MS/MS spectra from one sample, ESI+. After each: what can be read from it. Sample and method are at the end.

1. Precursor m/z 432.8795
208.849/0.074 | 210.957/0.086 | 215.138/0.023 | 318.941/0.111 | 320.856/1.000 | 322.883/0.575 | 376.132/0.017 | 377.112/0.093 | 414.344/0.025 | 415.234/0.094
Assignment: Reads as inorganic or metal-containing ion. It comes off at 741 s.

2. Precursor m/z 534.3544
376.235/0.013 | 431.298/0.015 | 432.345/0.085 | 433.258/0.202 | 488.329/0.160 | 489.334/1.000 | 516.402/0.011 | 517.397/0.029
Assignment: Mass differences fit CH3NO to 489.334. Ranked ion formulas (unconfirmed): C27H53NO7P+ (90% of fragment height). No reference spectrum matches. It comes off at 783 s.

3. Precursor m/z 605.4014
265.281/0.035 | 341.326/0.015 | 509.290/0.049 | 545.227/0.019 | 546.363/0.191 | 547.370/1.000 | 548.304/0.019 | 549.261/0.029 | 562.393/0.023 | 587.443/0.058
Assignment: Ranked ion formulas (unconfirmed): C30H57N2O10+ (55% of fragment height). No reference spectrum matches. It comes off at 806 s.

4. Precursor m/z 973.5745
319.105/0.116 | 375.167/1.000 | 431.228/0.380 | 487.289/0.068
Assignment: Ion formula probably C54H82N2NaO12+. A better scan would help confirm this. It comes off at 826 s.
Assigned peaks: 319.105: C17H16N2NaO3+

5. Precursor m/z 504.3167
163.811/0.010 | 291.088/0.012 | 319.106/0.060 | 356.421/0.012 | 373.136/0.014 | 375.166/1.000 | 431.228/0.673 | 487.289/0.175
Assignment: Mass differences fit NH3 to 487.289. Ranked ion formulas (unconfirmed): C25H46NO9+ (77% of fragment height). If right, neutral C25H42O9, [M+NH4]+. Assuming C25H46NO9+: peaks explained: 487.289 C25H43O9+, 431.228 C21H35O9+, 375.166 C17H27O9+. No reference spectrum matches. It comes off at 830 s.

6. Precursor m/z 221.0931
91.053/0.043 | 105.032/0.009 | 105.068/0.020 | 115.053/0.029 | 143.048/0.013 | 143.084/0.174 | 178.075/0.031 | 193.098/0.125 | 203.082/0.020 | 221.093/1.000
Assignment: Mass differences fit H2O to 203.082, CO to 193.098. Formula: undetermined. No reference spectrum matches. It comes off at 848 s.

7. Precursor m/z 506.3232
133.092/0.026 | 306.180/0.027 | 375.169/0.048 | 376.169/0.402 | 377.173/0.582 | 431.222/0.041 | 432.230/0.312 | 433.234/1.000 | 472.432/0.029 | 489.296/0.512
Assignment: Mass differences fit NH3 to 489.296. Ranked ion formulas (unconfirmed): C27H44N3O6+ (58% of fragment height). Assuming C27H44N3O6+: peaks explained: 489.296 C27H41N2O6+, 433.234 C23H33N2O6+, 377.173 C19H25N2O6+. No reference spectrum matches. It comes off at 858 s.

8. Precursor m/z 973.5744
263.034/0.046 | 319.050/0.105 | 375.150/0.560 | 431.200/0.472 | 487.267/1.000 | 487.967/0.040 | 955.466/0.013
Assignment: Ion formula probably C54H82N2NaO12+. A better scan would help confirm this. It comes off at 891 s.

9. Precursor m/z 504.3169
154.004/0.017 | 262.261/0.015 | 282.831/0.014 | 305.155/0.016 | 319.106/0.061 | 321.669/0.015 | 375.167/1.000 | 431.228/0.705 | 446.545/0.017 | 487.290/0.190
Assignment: Mass differences fit NH3 to 487.290. Formula: undetermined. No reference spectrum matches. It comes off at 896 s.

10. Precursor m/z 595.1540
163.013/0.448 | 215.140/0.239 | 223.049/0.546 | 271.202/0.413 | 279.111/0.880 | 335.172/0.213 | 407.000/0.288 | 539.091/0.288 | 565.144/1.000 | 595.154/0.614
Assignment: Mass differences fit CH2O to 565.144, C4H8 to 539.091. Formula: undetermined. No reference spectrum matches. It comes off at 898 s.

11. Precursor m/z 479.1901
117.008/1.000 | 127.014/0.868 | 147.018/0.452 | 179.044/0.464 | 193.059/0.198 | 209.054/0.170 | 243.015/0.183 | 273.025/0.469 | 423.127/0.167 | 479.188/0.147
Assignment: Likely calcium adduct ion: CaC18H35N2O10+. It comes off at 938 s.

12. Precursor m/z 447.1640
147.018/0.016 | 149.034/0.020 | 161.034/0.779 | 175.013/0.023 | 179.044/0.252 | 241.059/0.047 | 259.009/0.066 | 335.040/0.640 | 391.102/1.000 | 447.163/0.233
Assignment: Mass differences fit C4H8 to 391.102. Ranked ion formulas (unconfirmed): C22H24N4NaO5+ (100% of fragment height). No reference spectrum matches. It comes off at 943 s.

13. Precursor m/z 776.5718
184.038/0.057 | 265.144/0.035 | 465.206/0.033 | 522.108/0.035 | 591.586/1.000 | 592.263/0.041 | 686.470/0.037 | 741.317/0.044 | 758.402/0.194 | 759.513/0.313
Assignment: Ion formula probably C38H82NO14+. A better scan would help confirm this. Some main peaks are unassigned, so the spectrum may be mixed. It comes off at 947 s.

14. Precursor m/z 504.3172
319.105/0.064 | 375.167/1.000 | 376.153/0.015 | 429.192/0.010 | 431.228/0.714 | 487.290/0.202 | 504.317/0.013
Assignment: Mass differences fit NH3 to 487.290. Ranked ion formulas (unconfirmed): C25H46NO9+ (83% of fragment height); C26H50NO4S2+ (92% of fragment height). If right, neutral C25H42O9, [M+NH4]+. Assuming C25H46NO9+: assigned ions: 487.290 C25H43O9+, 431.228 C21H35O9+, 375.167 C17H27O9+. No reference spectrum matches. It comes off at 956 s.

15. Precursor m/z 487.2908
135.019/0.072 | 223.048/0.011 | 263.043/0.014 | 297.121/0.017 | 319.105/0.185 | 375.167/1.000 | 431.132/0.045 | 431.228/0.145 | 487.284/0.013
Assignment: Mass differences fit C4H8 to 431.228. Ranked ion formulas (unconfirmed): C26H39N4O5+ (88% of fragment height). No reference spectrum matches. It comes off at 988 s.

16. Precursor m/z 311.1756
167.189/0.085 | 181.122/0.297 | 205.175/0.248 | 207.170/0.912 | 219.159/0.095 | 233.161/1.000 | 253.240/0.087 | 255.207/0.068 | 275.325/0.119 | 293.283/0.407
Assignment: Ion formula probably C19H23N2O2+. A better scan would help confirm this. Some main peaks are unassigned, so the spectrum may be mixed. It comes off at 998 s.

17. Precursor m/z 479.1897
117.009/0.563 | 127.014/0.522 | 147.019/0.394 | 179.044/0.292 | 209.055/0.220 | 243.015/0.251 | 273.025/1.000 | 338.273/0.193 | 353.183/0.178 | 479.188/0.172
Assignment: Likely calcium adduct ion: CaC18H35N2O10+. It comes off at 1000 s.

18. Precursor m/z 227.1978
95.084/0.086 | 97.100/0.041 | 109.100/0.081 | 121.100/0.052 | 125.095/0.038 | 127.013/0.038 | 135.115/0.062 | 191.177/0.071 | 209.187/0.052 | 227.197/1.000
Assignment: Mass differences fit H2O to 209.187, 2 H2O to 191.177. Formula: undetermined. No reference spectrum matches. It comes off at 1010 s.

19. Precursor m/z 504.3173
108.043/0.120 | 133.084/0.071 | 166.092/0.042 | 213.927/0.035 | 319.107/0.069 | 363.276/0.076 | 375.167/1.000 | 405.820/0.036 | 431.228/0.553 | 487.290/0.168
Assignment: Mass differences fit NH3 to 487.290. Formula: undetermined. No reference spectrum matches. It comes off at 1025 s.

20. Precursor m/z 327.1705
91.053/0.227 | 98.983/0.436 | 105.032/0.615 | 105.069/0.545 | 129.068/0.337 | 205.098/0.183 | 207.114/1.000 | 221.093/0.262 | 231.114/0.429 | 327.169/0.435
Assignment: Ion formula probably C19H23N2O3+. A better scan would help confirm this. It comes off at 1032 s.

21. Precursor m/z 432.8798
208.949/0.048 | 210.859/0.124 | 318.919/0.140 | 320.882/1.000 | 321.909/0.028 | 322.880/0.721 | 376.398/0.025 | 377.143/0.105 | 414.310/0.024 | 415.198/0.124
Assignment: Reads as inorganic or metal-containing ion. A better scan would help confirm this. It comes off at 1038 s.

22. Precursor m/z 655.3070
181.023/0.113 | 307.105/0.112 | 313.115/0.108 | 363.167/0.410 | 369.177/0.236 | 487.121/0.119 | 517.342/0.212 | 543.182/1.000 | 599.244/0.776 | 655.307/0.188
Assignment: Mass differences fit C4H8 to 599.244. Ranked ion formulas (unconfirmed): C31H47N2O13+ (87% of fragment height). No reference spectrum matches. It comes off at 1052 s.

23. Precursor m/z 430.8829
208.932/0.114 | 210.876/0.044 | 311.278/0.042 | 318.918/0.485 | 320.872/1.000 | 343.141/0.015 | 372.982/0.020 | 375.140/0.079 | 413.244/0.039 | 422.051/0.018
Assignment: Reads as inorganic or metal-containing ion. A better scan would help confirm this. It comes off at 1068 s.

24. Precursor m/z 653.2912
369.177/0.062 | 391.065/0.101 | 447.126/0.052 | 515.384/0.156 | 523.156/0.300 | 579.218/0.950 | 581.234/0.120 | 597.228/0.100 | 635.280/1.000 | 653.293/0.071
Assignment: Mass differences fit H2O to 635.280. Ranked ion formulas (unconfirmed): C31H45N2O13+ (92% of fragment height). If right, neutral C31H44N2O13, [M+H]+. Assuming C31H45N2O13+: assigned ions: 635.280 C31H43N2O12+, 597.228 C27H37N2O13+, 581.234 C27H37N2O12+, 579.218 C27H35N2O12+, 523.156 C23H27N2O12+, 447.126 C17H23N2O12+, 391.065 C18H15O10+, 369.177 C15H29O10+. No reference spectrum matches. It comes off at 1080 s.

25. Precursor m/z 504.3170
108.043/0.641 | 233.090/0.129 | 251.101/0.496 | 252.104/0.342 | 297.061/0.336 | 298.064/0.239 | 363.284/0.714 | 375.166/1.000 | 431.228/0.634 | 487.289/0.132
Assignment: Mass differences fit NH3 to 487.289. Formula: undetermined. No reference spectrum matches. It comes off at 1088 s.

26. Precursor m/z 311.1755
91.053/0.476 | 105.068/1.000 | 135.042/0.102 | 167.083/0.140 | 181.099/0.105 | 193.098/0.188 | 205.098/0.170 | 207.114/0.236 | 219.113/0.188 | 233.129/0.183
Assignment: Ion formula probably C19H23N2O2+. A better scan would help confirm this. It comes off at 1090 s.

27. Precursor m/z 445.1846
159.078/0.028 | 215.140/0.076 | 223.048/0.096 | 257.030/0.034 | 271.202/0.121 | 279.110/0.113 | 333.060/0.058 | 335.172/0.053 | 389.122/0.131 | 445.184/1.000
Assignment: Mass differences fit C4H8 to 389.122. Formula: undetermined. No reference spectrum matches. It comes off at 1107 s.

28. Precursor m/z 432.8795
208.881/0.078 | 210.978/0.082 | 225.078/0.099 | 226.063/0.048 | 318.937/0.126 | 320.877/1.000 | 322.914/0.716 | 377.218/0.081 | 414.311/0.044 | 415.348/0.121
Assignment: Reads as inorganic or metal-containing ion. A better scan would help confirm this. It comes off at 1110 s.

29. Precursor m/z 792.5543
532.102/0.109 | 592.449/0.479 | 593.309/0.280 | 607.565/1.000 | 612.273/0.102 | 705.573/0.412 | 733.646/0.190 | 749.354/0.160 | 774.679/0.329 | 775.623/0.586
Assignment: Ion formula probably C45H79NO8P+. It comes off at 1119 s.

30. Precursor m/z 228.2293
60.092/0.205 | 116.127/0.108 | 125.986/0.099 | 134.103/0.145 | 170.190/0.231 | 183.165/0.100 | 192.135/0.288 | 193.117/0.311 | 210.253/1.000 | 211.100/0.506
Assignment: Small ions: 170.190 C11H24N+. Formula: undetermined. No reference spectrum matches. It comes off at 1121 s.

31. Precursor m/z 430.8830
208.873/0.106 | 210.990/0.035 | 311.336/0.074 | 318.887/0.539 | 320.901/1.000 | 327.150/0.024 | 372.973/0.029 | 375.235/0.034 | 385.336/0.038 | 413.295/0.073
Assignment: Reads as inorganic or metal-containing ion. A better scan would help confirm this. It comes off at 1134 s.

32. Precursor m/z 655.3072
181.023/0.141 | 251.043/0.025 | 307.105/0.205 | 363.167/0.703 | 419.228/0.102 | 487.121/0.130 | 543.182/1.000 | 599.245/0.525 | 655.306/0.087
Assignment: Mass differences fit C4H8 to 599.245. Ranked ion formulas (unconfirmed): C31H47N2O13+ (100% of fragment height). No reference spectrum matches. It comes off at 1160 s.

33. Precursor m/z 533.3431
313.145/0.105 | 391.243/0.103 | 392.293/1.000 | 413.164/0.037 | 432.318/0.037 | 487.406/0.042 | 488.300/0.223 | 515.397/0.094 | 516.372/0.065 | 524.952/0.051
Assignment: Ranked ion formulas (unconfirmed): C26H49N2O9+ (52% of fragment height). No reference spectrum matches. It comes off at 1173 s.

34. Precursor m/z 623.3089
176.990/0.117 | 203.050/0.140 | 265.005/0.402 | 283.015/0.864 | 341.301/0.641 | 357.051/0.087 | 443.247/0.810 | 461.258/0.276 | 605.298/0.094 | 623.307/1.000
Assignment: Mass differences fit H2O to 605.298, C6H10O5 to 461.258, C6H12O6 to 443.247. Formula: undetermined. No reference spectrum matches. It comes off at 1193 s.

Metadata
Species: Homo sapiens
Instrument: LTQ Orbitrap Velos
Sample: strain: Calu-3; time: 36 h; material: cultured lung cells, lipid extract; treatment: pandemic H1N1 influenza virus (Cal04); method: lipidomics LC-MS/MS, positive mode, C18 column, LTQ Orbitrap Velos; extract: MPLEx chloroform/methanol, organic phase (lipids)
Study: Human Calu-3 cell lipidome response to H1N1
Tags: omics, lipidomics, H7N9
